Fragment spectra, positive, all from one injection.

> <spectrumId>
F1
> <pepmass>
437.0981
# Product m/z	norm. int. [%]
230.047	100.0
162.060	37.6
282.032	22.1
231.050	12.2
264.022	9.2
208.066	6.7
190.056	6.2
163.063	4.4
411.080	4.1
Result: Tentative composition C20H18N2NaO8+. Eluted at 170 s.
Annotated peaks: 411.080: C18H16N2NaO8+ loss of C2H2 | 230.047: C12H8NO4+

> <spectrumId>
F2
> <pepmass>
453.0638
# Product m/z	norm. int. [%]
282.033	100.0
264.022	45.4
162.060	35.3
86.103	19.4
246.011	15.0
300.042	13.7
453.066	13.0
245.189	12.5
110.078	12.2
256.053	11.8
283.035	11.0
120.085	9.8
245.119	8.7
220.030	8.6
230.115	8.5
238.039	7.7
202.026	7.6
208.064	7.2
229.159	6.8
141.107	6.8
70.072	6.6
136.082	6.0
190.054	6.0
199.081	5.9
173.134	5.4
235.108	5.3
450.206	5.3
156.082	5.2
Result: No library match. Formula: undetermined. Low-mass fragments fit 173.134 C13H17+, 156.082 C11H10N+. Eluted at 173 s.

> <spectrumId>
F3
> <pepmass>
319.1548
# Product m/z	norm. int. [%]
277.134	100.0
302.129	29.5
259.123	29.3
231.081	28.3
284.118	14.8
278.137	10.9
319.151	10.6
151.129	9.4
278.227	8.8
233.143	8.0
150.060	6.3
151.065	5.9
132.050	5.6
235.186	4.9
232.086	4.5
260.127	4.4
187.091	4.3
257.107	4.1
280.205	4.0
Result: Tentative composition C14H19N6O3+. A better scan would help confirm this. Eluted at 176 s.
Annotated peaks: 319.151: C14H19N6O3+ (precursor) | 302.129: C14H16N5O3+ loss of NH3 | 284.118: C14H14N5O2+ loss of H2O + NH3 | 277.134: C13H17N4O3+ loss of CH2N2 | 233.143: C12H17N4O+ loss of C2H2N2O2

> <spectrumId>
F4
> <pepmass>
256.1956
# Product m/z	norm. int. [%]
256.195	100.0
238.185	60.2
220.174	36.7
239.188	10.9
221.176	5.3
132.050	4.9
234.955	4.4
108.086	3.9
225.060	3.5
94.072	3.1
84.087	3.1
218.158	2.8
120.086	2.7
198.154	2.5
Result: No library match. Formula: undetermined. Neutral losses: H2O to 238.185, 2 H2O to 220.174. Eluted at 181 s.

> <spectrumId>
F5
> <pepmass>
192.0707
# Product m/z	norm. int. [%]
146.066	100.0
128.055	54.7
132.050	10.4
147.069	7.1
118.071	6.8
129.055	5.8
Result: [M+H]+ of C7H13NO3S; best candidate, uncertain: N-acetyl-dl-methionine, CSCCC(NC(C)=O)C(=O)O. Class: Carboxylic acids and derivatives. Eluted at 187 s.
Annotated peaks: 146.066: C6H12NOS+ loss of CH2O2 | 132.050: C5H10NOS+ loss of C2H4O2 | 129.055: C6H9O3+ loss of CH5NS | 128.055: C6H10NS+ loss of CH2O2 + H2O
Possible structures for C7H13NO3S [M+H]+ (probability): 52% N-acetyl-dl-methionine, CSCCC(NC(C)=O)C(=O)O | 5% CC(=O)CNC(CCS)C(=O)O | 43% not listed

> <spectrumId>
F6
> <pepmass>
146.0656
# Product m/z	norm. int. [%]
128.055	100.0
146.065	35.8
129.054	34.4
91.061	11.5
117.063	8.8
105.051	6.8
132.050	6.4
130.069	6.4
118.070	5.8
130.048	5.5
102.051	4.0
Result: Tentative composition C6H12NOS+. A better scan would help confirm this. Eluted at 188 s.

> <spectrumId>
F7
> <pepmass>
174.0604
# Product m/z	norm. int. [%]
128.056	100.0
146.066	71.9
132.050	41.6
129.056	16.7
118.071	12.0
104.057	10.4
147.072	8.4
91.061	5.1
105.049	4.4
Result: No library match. Formula: undetermined. Neutral losses: CO to 146.066, C2H2O to 132.050, CH2O2 to 128.056. Eluted at 191 s.

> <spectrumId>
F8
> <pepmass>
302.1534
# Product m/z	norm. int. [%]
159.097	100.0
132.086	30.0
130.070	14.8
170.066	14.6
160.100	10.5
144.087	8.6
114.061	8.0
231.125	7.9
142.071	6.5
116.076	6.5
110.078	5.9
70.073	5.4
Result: Tentative composition C16H20N3O3+. A better scan would help confirm this. Much of the strong signal is not assigned to this ion. Eluted at 196 s.

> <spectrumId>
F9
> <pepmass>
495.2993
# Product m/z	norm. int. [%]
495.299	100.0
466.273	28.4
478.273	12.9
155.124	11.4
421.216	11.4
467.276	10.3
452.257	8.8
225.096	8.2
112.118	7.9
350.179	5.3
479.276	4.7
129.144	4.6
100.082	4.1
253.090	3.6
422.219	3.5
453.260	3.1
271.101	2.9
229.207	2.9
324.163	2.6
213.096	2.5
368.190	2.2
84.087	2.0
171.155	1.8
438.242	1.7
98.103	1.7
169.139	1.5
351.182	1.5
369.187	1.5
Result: Ion C28H39N4O4+, likely [M+H]+ of C28H38N4O4; structure open. Class: Macrolactams. Eluted at 197 s.
Annotated peaks: 495.299: C28H39N4O4+ (precursor) | 478.273: C28H36N3O4+ loss of NH3 | 466.273: C27H36N3O4+ loss of CH3N | 452.257: C26H34N3O4+ loss of C2H5N | 438.242: C25H32N3O4+ loss of C3H7N | 421.216: C25H29N2O4+ loss of C3H10N2 | 369.187: C26H25O2+ loss of C2H14N4O2 | 350.179: C22H24NO3+ loss of C6H15N3O | 324.163: C20H22NO3+ loss of C8H17N3O
Possible structures for C28H38N4O4 [M+H]+ (probability): 17% O=C1CC2NCCCNCCCCN(CCCN1)C(=O)CCc1ccc(O)c(c1)Oc1ccc2cc1 (in silico) | 83% not listed

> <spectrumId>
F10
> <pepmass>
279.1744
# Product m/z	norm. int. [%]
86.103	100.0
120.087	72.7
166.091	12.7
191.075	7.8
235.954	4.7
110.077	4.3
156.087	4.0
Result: Tentative composition C15H23N2O3+. A better scan would help confirm this. Much of the strong signal is not assigned to this ion. Eluted at 197 s.

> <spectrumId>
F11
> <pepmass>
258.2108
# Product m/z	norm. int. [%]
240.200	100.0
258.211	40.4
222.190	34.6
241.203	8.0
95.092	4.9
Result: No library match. Formula: undetermined. Neutral losses: H2O to 240.200, 2 H2O to 222.190. Eluted at 200 s.

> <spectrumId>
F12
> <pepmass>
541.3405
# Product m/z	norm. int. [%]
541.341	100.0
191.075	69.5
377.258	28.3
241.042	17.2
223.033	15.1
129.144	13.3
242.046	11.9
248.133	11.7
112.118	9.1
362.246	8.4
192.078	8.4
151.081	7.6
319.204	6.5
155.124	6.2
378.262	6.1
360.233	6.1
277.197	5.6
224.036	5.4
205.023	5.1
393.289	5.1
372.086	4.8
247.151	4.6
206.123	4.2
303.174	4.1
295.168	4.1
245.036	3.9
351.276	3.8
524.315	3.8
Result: Tentative composition C30H45N4O5+. Eluted at 201 s.
Annotated peaks: 541.341: C30H45N4O5+ (precursor) | 524.315: C30H42N3O5+ loss of NH3 | 362.246: C20H32N3O3+ loss of C10H13NO2 | 351.276: C19H35N4O2+ loss of C11H10O3 | 319.204: C18H27N2O3+ | 295.168: C15H23N2O4+ | 277.197: C21H25+ | 247.151: C19H19+ | 242.046: C13H8NO4+

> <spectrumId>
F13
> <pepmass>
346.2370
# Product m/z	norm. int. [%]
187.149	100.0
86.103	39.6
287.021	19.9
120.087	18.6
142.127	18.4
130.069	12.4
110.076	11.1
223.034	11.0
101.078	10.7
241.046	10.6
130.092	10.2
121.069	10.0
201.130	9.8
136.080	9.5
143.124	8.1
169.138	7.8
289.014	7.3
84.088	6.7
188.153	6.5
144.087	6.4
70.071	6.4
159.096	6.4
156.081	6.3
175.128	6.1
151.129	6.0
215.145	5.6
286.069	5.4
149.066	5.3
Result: Ion C16H32N3O5+, likely [M+H]+ of C16H31N3O5; structure open. Much of the strong signal is not assigned to this ion. Eluted at 201 s.

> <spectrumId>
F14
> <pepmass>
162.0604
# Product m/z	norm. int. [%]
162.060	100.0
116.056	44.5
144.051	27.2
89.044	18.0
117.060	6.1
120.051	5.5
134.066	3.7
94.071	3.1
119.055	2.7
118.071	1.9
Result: Tentative composition C6H12NO2S+. A better scan would help confirm this. Eluted at 204 s.

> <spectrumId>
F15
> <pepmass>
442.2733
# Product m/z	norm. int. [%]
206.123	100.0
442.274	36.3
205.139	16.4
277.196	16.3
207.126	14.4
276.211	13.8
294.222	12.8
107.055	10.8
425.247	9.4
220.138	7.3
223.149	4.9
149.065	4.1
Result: Tentative composition C25H36N3O4+. A better scan would help confirm this. Much of the strong signal is not assigned to this ion. Eluted at 205 s.

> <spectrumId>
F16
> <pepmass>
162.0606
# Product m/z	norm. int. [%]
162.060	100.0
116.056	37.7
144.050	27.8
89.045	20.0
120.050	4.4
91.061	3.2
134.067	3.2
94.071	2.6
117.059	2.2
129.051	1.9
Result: Tentative composition C6H12NO2S+. A better scan would help confirm this. Eluted at 205 s.

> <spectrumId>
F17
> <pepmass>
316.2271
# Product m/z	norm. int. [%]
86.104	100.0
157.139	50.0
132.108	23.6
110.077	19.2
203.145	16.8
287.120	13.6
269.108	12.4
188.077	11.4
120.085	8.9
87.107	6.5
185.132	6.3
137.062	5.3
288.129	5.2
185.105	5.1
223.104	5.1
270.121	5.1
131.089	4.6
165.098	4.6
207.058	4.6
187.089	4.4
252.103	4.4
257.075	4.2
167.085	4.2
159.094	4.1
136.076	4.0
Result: Tentative composition C15H30N3O4+. Much of the strong signal is not assigned to this ion. Eluted at 206 s.

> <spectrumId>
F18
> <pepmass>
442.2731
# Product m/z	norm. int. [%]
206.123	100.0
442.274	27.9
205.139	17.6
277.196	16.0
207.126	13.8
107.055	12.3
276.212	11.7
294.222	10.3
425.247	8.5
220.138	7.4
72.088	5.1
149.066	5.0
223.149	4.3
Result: Tentative composition C25H36N3O4+. A better scan would help confirm this. Much of the strong signal is not assigned to this ion. Eluted at 207 s.

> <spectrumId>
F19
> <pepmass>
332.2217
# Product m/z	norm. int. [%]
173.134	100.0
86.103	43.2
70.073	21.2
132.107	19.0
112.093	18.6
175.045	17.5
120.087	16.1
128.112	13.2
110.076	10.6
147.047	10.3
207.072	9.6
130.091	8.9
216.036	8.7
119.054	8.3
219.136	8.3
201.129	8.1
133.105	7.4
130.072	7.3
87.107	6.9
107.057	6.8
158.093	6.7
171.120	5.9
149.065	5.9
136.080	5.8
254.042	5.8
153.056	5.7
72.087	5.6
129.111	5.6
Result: Tentative composition C15H30N3O5+. A better scan would help confirm this. Much of the strong signal is not assigned to this ion. Eluted at 208 s.

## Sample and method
Instrument: impact
Run type: pooled QC
Method: LC-MS C18 positive ESI, maXis Impact
MassIVE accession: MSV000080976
